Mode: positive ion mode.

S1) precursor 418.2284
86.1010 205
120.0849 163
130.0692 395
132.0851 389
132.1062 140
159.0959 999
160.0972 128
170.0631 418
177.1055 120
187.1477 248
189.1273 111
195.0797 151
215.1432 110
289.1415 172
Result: Ion formula probably C17H32N5O7+. The call may need more than this one scan. RT = 3.6 min

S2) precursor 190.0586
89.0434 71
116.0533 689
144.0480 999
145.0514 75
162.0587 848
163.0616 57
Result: Reads as aluminium adduct ion (AlC10H11O2+). RT = 3.7 min

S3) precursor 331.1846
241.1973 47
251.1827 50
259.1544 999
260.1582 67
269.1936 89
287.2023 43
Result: Candidate ion formulas, none certain: C19H27N2OS+ 0.12. RT = 3.8 min

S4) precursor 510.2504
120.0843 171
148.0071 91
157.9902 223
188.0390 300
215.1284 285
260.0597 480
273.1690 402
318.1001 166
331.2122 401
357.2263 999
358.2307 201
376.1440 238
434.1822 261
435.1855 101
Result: Candidate ion formulas, none certain: C26H40NO7S+ 0.18. RT = 3.9 min

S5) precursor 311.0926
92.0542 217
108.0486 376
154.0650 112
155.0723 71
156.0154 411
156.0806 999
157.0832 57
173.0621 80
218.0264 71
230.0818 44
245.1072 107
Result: Unassigned. RT = 4.2 min

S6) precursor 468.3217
86.1009 59
110.0754 493
156.0806 999 C11H10N+
157.0837 104
180.1065 77
227.1788 48
344.1758 68
422.3021 70
466.2905 68
Result: [M+H]+ of C28H41N3O3; a weak lead is CCC=CCC=CCC=CCC=CCC=CCCCCCC(=O)NC(Cc1ncc[nH]1)C(=O)O or something close to it. A better scan would help confirm this. RT = 4.2 min.
Ranked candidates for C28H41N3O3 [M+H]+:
- 0.18 CCC=CCC=CCC=CCC=CCC=CCCCCCC(=O)NC(Cc1ncc[nH]1)C(=O)O
- 0.82 none of these

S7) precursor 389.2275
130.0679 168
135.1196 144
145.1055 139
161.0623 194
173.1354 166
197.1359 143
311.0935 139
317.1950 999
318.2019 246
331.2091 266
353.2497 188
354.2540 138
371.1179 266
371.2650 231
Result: Losses from the precursor: HCl to 353.2497. RT = 4.2 min

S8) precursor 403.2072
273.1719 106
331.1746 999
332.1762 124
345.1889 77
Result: Candidate ion formulas, none certain: C22H31N2O3S+ 0.20. RT = 4.3 min

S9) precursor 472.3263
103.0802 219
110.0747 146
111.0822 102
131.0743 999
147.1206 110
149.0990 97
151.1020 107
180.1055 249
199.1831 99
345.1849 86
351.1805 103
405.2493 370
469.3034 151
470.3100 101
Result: No confident match or formula. RT = 4.3 min

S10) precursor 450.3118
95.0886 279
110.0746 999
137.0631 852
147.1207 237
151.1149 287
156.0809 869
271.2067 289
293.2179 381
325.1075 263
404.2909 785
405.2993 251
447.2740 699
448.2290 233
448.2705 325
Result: Ion formula probably C28H40N3O2+. This ion alone may not settle the call. RT = 4.4 min

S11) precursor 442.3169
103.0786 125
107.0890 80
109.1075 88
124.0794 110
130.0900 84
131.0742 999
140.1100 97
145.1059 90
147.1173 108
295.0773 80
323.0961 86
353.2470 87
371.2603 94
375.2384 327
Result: No annotation. RT = 4.5 min

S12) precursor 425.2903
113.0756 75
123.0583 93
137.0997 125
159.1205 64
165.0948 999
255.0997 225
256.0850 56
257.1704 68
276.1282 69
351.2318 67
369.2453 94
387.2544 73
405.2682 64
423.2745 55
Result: Ion formula probably C24H41O6+. A better scan would help confirm this. Much of the strong signal is not assigned to this ion. RT = 4.6 min

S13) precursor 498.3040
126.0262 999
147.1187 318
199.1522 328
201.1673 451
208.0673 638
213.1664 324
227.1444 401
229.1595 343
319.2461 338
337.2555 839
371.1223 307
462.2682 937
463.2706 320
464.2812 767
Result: Unknown. RT = 4.6 min

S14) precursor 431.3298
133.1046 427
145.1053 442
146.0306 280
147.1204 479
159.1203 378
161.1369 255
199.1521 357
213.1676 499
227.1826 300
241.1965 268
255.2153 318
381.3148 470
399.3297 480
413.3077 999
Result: Not annotated. RT = 4.9 min

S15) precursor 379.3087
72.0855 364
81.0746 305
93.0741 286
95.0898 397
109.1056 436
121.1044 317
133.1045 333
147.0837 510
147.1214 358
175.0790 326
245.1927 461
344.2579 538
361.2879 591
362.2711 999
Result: Not annotated. RT = 5.0 min

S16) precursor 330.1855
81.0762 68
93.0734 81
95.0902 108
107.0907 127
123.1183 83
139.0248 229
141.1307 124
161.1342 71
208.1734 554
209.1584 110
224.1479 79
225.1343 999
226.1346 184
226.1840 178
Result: No annotation. RT = 5.0 min

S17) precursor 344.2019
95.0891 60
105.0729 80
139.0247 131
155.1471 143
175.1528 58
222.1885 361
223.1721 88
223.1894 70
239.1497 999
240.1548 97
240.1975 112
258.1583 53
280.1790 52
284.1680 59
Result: Candidate ion formulas, none certain: C16H30N3O3S+ 0.09. RT = 5.3 min

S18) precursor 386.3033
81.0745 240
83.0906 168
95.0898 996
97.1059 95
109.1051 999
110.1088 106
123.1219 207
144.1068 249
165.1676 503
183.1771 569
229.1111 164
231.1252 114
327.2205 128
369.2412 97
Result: Unknown. RT = 5.5 min

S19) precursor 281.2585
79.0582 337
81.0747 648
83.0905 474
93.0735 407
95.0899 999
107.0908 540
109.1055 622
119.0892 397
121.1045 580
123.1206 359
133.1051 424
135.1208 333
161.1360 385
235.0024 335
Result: Not annotated. RT = 5.6 min

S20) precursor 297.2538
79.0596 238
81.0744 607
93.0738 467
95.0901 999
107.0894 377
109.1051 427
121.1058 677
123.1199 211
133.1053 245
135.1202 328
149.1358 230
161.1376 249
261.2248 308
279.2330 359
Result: No confident match or formula. RT = 5.8 min

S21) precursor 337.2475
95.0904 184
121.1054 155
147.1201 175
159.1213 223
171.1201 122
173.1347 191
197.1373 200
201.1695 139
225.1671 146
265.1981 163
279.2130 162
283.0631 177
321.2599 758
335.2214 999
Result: Not annotated. RT = 5.8 min

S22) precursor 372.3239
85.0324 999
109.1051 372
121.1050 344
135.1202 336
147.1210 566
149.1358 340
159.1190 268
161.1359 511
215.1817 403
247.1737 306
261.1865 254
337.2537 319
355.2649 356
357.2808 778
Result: Not annotated. RT = 6.3 min

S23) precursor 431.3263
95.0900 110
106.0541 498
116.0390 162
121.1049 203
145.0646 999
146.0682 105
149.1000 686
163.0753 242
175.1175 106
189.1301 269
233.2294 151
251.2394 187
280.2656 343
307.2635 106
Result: Unassigned. RT = 6.7 min

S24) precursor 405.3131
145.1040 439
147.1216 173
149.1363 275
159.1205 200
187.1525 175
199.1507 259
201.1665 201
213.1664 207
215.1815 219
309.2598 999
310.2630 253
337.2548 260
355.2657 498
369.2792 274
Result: Ion formula probably C27H42NaO+. This ion alone may not settle the call. Much of the strong signal is not assigned to this ion. RT = 6.8 min

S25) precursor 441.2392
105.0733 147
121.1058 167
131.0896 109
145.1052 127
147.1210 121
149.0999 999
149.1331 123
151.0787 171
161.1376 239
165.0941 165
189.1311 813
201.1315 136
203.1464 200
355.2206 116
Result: Not annotated. RT = 7.0 min

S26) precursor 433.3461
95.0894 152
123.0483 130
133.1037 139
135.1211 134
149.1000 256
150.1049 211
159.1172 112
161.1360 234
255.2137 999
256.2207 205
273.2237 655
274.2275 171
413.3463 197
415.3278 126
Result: No annotation. RT = 7.2 min

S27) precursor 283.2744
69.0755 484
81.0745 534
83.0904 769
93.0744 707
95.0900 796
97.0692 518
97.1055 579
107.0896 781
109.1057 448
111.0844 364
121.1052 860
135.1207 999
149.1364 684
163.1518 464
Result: Ion formula probably C17H35N2O+. The call may need more than this one scan. Much of the strong signal is not assigned to this ion. RT = 7.3 min

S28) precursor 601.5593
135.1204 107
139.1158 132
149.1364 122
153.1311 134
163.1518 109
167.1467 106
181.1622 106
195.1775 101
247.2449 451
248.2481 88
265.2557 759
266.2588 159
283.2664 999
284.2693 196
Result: Candidate ion formulas, none certain: C40H73O3+ 0.23. RT = 7.3 min

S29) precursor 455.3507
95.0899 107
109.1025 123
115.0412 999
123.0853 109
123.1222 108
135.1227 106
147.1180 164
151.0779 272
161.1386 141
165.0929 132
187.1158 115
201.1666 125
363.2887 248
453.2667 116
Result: No annotation. RT = 7.3 min

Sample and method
Species: Mus musculus
Instrument: impact
Sample metadata: extract: 50% methanol; infection phase: post; latitude and longitude as deposited: 32.84 N, 117.26 W; treatment: Trypanosoma cruzi infection (CL+Luc); health: Chagas disease (infected); method: LC-MS C18 positive ESI, maXis Impact; material: feces; time: day 49 post-infection
